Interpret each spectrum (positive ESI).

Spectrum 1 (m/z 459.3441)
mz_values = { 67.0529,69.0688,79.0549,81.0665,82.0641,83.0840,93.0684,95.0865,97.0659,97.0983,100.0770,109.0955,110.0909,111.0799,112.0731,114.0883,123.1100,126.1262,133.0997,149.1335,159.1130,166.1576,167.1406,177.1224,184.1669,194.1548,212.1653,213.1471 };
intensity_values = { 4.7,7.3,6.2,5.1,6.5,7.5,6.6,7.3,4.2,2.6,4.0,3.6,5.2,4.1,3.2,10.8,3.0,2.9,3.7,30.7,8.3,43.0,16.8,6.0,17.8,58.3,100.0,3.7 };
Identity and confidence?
Ion formula probably C24H47N2O6+. Another ion of the same compound would help confirm this. Observed at 1069 s.

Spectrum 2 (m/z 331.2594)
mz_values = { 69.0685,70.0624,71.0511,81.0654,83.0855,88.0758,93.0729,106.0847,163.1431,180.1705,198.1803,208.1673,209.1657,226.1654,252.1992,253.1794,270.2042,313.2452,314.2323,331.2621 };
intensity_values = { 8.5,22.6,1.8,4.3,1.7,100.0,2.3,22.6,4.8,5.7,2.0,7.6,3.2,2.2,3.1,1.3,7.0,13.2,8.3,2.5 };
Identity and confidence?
Tentative formulas, best first: C17H35N2O4+ (38% of fragment height). The first would be C17H34N2O4 as [M+H]+. Under C17H35N2O4+: main product ions: 314.2323 C17H32NO4+, 270.2042 C15H28NO3+, 163.1431 C7H19N2O2+, 88.0758 C4H10NO+. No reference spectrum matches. Observed at 992 s.

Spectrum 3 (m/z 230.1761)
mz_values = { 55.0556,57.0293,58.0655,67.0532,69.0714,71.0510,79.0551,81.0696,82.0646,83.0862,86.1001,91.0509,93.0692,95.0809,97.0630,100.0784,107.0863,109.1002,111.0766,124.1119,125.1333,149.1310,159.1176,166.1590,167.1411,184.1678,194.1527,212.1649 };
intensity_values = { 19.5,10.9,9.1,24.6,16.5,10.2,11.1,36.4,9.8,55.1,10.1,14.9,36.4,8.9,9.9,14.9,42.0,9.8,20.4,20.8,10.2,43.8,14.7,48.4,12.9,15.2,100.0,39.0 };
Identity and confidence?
Ion C12H24NO3+, likely [M+H]+ of C12H23NO3; structure open. This scan alone may not settle the call. (p = 0.92). Observed at 1084 s.
Chance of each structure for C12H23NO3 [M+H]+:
  0.12 12-amino-12-oxododecanoic acid, NC(=O)CCCCCCCCCCC(=O)O (in silico)
  0.05 11-formamidoundecanoic acid, O=CNCCCCCCCCCCC(=O)O
  0.83 none of these
Peak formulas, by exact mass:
  58.0655 C3H8N+ (loss of C9H16O3)
  67.0532 C5H7+ (loss of C7H17NO3)
  81.0696 C6H9+ (loss of C6H15NO3)
  82.0646 C5H8N+ (loss of C7H16O3)
  83.0862 C6H11+ (loss of C6H13NO3)
  93.0692 C7H9+ (loss of C5H15NO3)
  109.1002 C8H13+ (loss of C4H11NO3)
  124.1119 C8H14N+ (loss of C4H10O3)
  149.1310 C11H17+ (loss of CH7NO3)
  166.1590 C11H20N+ (loss of CH2O2 + H2O)
  194.1527 C12H20NO+ (loss of 2 H2O)

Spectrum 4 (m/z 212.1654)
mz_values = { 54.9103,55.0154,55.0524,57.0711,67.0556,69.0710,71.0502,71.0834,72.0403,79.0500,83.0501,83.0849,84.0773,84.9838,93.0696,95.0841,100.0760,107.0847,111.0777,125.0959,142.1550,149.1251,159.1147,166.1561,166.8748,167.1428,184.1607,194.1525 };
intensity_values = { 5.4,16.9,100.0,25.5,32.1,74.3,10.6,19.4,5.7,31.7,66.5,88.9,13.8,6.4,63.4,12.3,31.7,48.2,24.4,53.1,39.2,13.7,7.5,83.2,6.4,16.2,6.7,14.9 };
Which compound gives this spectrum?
The ion is C12H22NO2+. Observed at 1084 s.

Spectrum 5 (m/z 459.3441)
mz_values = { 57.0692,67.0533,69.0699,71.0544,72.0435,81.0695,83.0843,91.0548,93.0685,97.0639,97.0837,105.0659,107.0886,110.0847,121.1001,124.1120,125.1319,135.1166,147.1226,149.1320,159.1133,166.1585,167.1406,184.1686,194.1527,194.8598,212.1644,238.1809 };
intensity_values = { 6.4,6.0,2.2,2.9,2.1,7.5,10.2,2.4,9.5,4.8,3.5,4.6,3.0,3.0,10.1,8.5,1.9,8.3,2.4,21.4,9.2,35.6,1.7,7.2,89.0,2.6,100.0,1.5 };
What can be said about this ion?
Ion formula probably C24H47N2O6+. (p = 0.89). Observed at 1082 s.
Peak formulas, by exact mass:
  57.0692 C4H9+
  67.0533 C5H7+
  81.0695 C6H9+
  83.0843 C6H11+
  97.0639 C6H9O+
  105.0659 C3H9N2O2+
  121.1001 C9H13+
  124.1120 C8H14N+
  135.1166 C10H15+
  149.1320 C11H17+
  166.1585 C11H20N+
  184.1686 C11H22NO+
  194.1527 C12H20NO+
  212.1644 C12H22NO2+

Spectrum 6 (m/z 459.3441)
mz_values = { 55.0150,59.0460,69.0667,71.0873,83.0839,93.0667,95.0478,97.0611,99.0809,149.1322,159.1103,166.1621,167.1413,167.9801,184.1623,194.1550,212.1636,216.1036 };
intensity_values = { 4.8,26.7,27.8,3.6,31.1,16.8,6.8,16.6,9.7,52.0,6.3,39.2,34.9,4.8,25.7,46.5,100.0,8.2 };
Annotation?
The ion is C24H47N2O6+. Another ion of the same compound would help confirm this. Observed at 1054 s.

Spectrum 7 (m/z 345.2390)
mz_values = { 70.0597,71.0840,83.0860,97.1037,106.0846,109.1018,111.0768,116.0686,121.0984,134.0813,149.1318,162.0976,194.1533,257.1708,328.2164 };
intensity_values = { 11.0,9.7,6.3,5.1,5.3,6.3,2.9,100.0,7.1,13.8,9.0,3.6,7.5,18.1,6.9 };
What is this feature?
Ion formula probably C17H33N2O5+. This scan alone may not settle the call. Observed at 1081 s.

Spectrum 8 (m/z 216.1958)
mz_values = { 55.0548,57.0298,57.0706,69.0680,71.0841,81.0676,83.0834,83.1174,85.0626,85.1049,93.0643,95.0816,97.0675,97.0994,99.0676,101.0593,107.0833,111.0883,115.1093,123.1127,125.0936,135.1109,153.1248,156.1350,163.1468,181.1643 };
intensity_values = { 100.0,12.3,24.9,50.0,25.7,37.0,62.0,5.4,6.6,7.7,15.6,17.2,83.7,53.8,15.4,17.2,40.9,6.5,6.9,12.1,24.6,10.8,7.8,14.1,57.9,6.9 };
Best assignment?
Ion C12H26NO2+, likely [M+H]+ of C12H25NO2; structure open. Much of the strong signal is not assigned to this ion. Observed at 1084 s.

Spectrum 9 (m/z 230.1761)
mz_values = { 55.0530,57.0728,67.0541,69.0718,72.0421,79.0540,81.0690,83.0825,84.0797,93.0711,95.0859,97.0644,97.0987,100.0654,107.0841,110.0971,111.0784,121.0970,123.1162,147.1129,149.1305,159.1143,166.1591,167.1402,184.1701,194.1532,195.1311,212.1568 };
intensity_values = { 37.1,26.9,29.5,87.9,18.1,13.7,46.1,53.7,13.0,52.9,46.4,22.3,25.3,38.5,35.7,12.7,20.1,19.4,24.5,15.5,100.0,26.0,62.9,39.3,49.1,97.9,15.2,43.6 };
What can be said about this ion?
The ion is C12H24NO3+. This scan alone may not settle the call. Observed at 1059 s.

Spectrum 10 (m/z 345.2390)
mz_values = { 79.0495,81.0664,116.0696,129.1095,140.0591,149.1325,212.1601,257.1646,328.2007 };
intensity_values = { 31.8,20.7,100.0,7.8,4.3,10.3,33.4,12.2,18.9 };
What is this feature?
Ion formula probably C17H33N2O5+. (p = 0.51). Observed at 1053 s.
Chance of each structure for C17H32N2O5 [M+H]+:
  0.12 NC(CCCNC(=O)CCCCCCCCCCC(=O)O)C(=O)O (in silico)
  0.88 none of these
Peak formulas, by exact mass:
  116.0696 C5H10NO2+
  149.1325 C11H17+ (loss of C6H16N2O5)
  257.1646 C16H21N2O+ (loss of CH12O4)

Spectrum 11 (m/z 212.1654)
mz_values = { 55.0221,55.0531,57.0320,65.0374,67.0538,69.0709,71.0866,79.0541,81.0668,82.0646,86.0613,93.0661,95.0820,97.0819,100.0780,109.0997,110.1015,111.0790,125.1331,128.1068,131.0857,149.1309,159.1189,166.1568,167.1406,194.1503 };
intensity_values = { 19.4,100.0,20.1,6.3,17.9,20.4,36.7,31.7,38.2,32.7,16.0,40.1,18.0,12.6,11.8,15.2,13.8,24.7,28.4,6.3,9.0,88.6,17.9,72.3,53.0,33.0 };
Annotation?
Ion formula probably C12H22NO2+. Observed at 1058 s.

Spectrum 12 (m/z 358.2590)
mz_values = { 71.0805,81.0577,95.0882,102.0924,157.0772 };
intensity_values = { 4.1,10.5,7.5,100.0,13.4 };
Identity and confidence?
Ion formula probably C19H36NO5+. This scan alone may not settle the call. Observed at 960 s.

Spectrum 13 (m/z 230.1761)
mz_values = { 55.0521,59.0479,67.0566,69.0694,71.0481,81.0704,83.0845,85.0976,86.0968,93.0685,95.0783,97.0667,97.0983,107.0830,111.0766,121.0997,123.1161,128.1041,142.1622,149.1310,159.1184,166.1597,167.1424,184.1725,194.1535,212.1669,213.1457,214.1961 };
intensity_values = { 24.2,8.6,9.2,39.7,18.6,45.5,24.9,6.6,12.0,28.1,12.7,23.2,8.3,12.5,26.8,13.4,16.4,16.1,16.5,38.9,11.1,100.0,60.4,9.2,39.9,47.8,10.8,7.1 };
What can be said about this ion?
Ion C12H24NO3+, likely [M+H]+ of C12H23NO3; structure open. Likely class: Fatty Acyls. This scan alone may not settle the call. (p = 0.93). Observed at 1057 s.
Chance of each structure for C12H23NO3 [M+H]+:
  0.17 12-amino-12-oxododecanoic acid, NC(=O)CCCCCCCCCCC(=O)O (in silico)
  0.83 none of these
Peak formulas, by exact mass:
  59.0479 C3H7O+ (loss of C9H17NO2)
  69.0694 C5H9+ (loss of C7H15NO3)
  71.0481 C4H7O+ (loss of C8H17NO2)
  81.0704 C6H9+ (loss of C6H15NO3)
  83.0845 C6H11+ (loss of C6H13NO3)
  86.0968 C5H12N+ (loss of C7H12O3)
  93.0685 C7H9+ (loss of C5H15NO3)
  121.0997 C9H13+ (loss of C3H11NO3)
  123.1161 C9H15+ (loss of C3H9NO3)
  149.1310 C11H17+ (loss of CH7NO3)
  167.1424 C11H19O+ (loss of CH5NO2)
  194.1535 C12H20NO+ (loss of 2 H2O)

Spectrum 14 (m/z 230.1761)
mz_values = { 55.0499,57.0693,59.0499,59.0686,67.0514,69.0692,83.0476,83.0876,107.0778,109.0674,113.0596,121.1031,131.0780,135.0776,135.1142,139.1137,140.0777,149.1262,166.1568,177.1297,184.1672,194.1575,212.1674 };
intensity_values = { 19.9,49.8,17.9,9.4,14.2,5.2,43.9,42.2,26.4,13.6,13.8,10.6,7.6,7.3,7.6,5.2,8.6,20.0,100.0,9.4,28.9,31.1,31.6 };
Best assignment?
Ion formula probably C12H24NO3+. This scan alone may not settle the call. Observed at 1045 s.

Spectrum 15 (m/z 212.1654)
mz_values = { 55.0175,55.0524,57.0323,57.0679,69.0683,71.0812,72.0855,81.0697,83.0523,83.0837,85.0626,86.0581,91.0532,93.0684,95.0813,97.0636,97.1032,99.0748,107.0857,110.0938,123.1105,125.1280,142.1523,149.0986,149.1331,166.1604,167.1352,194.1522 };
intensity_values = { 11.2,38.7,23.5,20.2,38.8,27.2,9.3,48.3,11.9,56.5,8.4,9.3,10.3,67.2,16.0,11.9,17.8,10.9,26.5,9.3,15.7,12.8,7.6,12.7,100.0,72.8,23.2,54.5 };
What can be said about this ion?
The ion is C12H22NO2+. This scan alone may not settle the call. Observed at 1072 s.

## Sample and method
Organism or sample type: Vibrio cholerae
Instrument: 6530A Q-TOF LC/MS
Sample: medium: Lysogeny Broth; strain: O1 El Tor A1552 smooth variant
Dataset: Vibrio cholerae in planktonic and biofilm growth modes exposed to Ag nanoparticles
